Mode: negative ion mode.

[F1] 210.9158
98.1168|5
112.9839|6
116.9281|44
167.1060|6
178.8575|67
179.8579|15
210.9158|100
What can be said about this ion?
Likely inorganic or metal-containing ion. Confidence 0.80. RT = 1469 s Collision energy 21.5.

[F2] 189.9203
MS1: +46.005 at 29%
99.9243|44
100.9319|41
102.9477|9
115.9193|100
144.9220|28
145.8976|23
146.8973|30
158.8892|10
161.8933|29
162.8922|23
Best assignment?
Likely inorganic or metal-containing ion. Confidence 0.80. RT = 1470 s Collision energy 21.5.

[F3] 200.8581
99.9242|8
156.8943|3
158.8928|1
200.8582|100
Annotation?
Likely inorganic or metal-containing ion. Confidence 0.80. RT = 1470 s Collision energy 21.5.

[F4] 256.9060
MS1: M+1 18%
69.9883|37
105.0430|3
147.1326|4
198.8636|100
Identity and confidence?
Likely inorganic or metal-containing ion. This scan alone may not settle the call. Confidence 0.78. RT = 1470 s Collision energy 21.5.

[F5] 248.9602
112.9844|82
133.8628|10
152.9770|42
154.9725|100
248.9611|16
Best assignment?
Likely inorganic or metal-containing ion. Confidence 0.80. RT = 1470 s Collision energy 21.5.

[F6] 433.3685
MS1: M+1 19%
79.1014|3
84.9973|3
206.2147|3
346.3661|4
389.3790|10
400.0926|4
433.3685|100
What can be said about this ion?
Tentative composition C28H49O3-. RT = 1470 s Collision energy 21.5.

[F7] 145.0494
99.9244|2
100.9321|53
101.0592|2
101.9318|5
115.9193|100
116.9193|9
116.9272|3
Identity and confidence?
Likely inorganic or metal-containing ion. Confidence 0.80. The spectrum may be mixed. RT = 1471 s Collision energy 21.5.

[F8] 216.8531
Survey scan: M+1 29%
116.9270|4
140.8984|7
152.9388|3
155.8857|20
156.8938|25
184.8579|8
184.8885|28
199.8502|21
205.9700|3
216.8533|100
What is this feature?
Likely inorganic or metal-containing ion. Confidence 0.80. RT = 1471 s Collision energy 21.5.

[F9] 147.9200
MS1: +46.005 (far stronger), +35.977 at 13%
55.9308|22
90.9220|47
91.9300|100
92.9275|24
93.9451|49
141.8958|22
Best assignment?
Likely inorganic or metal-containing ion. Confidence 0.80. RT = 1471 s Collision energy 21.5.

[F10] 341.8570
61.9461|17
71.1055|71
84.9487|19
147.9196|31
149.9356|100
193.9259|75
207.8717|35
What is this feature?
Likely inorganic or metal-containing ion. Confidence 0.80. RT = 1471 s Collision energy 21.5.

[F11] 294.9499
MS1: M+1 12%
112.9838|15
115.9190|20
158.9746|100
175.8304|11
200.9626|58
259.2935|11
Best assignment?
Likely inorganic or metal-containing ion. Confidence 0.80. RT = 1472 s Collision energy 21.5.

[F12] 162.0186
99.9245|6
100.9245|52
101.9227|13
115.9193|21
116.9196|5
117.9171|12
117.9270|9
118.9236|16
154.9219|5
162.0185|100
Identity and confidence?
Likely inorganic or metal-containing ion. Confidence 0.80. The spectrum may be mixed. RT = 1473 s Collision energy 21.5.

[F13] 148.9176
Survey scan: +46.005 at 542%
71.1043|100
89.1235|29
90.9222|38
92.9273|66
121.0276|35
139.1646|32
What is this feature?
Likely inorganic or metal-containing ion. Confidence 0.80. RT = 1473 s Collision energy 21.5.

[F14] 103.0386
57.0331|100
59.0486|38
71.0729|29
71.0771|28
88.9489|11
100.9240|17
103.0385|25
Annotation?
Losses from the precursor: CO2 to 59.0486, CH2O2 to 57.0331. The spectrum may be mixed. RT = 1473 s Collision energy 21.5.

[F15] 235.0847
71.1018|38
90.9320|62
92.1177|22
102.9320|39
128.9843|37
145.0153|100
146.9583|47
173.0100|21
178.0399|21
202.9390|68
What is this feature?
Likely inorganic or metal-containing ion. This scan alone may not settle the call. Confidence 0.78. RT = 1473 s Collision energy 21.5.

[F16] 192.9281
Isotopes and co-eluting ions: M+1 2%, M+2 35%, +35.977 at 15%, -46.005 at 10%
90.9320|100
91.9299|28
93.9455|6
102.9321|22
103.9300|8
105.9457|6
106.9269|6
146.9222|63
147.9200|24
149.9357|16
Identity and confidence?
Likely inorganic or metal-containing ion. Confidence 0.80. RT = 1474 s Collision energy 21.5.

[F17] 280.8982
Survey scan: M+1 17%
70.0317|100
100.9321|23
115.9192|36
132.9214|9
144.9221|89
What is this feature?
Likely inorganic or metal-containing ion. Confidence 0.80. RT = 1474 s Collision energy 21.5.

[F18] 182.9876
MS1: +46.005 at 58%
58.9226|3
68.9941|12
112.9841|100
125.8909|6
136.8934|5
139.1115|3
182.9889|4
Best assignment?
Likely inorganic or metal-containing ion. This scan alone may not settle the call. Confidence 0.78. RT = 1476 s Collision energy 21.5.

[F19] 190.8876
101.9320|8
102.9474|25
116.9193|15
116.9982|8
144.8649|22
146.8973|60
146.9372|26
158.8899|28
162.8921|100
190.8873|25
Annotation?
Likely inorganic or metal-containing ion. Confidence 0.80. The spectrum may be mixed. RT = 1476 s Collision energy 21.5.

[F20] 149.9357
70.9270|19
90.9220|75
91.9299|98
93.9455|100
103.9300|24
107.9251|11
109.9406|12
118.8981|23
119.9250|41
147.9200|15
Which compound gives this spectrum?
Likely inorganic or metal-containing ion. Confidence 0.80. RT = 1477 s Collision energy 21.5.

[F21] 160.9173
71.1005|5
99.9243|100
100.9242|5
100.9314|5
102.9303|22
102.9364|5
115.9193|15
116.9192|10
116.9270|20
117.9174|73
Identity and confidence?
Likely inorganic or metal-containing ion. Confidence 0.80. The spectrum may be mixed. RT = 1477 s Collision energy 21.5.

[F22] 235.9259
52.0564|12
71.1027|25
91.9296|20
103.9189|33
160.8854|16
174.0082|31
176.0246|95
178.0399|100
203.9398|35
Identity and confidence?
Likely inorganic or metal-containing ion. This scan alone may not settle the call. Confidence 0.78. The spectrum may be mixed. RT = 1477 s Collision energy 21.5.

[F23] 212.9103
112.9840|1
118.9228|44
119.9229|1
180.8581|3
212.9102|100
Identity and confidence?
Likely inorganic or metal-containing ion. Confidence 0.80. RT = 1477 s Collision energy 21.5.

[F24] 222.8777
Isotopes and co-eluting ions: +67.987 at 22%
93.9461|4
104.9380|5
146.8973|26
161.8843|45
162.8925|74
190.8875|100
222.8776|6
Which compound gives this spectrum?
Likely inorganic or metal-containing ion. Confidence 0.80. RT = 1477 s Collision energy 21.5.

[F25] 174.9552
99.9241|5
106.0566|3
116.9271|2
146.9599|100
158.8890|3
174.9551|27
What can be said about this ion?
Tentative composition C4ClN2O4-. Confidence 0.63. RT = 1478 s Collision energy 21.5.
Peaks:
  146.9599 C3ClN2O3-
  174.9551 C4ClN2O4- precursor
Ranked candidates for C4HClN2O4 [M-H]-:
  1-chloro-1,3-diazinane-2,4,5,6-tetrone, O=C1NC(=O)N(Cl)C(=O)C1=O 0.13
  O=C1NC(=O)C(=O)N(Cl)C1=O (in silico) 0.09
  none of these 0.78

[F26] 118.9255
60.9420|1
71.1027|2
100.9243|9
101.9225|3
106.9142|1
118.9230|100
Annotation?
Likely inorganic or metal-containing ion. This scan alone may not settle the call. Confidence 0.78. The spectrum may be mixed. RT = 1478 s Collision energy 21.5.

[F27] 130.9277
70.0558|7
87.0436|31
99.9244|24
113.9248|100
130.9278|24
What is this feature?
Likely inorganic or metal-containing ion. Confidence 0.80. RT = 1478 s Collision energy 21.5.

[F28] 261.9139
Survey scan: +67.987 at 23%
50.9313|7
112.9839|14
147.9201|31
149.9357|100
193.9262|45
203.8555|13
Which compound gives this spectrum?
Likely inorganic or metal-containing ion. Confidence 0.80. RT = 1479 s Collision energy 21.5.

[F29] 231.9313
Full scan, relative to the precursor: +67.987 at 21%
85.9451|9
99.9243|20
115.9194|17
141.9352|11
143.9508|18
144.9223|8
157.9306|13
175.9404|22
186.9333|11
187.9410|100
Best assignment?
Likely inorganic or metal-containing ion. Confidence 0.80. RT = 1480 s Collision energy 21.5.

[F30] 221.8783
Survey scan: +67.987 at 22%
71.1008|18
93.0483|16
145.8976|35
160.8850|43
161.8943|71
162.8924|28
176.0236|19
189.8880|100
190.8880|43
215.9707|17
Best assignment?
Likely inorganic or metal-containing ion. Confidence 0.80. RT = 1480 s Collision energy 21.5.

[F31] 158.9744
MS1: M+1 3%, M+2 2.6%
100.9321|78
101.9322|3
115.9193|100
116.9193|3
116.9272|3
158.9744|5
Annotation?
Likely inorganic or metal-containing ion. Confidence 0.80. RT = 1480 s Collision energy 21.5.

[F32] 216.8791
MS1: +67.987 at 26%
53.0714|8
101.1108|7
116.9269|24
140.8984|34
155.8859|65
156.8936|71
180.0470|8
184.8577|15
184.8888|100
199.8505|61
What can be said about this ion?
Likely inorganic or metal-containing ion. Confidence 0.80. RT = 1481 s Collision energy 21.5.

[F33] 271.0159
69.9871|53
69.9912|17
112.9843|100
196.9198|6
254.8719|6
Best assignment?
Likely inorganic or metal-containing ion. This scan alone may not settle the call. Confidence 0.78. RT = 1481 s Collision energy 21.5.

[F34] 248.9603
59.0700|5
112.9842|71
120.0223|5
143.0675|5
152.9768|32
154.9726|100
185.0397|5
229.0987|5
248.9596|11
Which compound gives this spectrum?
Likely inorganic or metal-containing ion. Confidence 0.80. RT = 1482 s Collision energy 21.5.

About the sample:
Organism or sample type: Solanum lycopersicum
Instrument: Thermo Q Exactive Plus Orbitrap
Sample: material: roots; treatment: control (no waterlogging); method: C30 reversed phase, negative mode; extract: isopropanol/chloroform/methanol lipid extraction; strain: Moneymaker; chromatography: Reversed phase; Thermo Accucore C30 (150 x 2.1mm,2.6um)
Dataset: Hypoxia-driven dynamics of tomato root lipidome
